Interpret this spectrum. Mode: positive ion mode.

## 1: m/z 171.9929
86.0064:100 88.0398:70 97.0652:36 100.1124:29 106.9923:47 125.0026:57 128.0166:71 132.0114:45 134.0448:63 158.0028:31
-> Likely iron adduct ion: FeC4H8N2O2+. A better scan would help confirm this. Retention time: 1.3 min.

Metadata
Organism: Homo sapiens
Instrument: Q Exactive
Study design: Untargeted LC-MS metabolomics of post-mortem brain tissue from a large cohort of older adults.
Sample: material: brain tissue
Dataset: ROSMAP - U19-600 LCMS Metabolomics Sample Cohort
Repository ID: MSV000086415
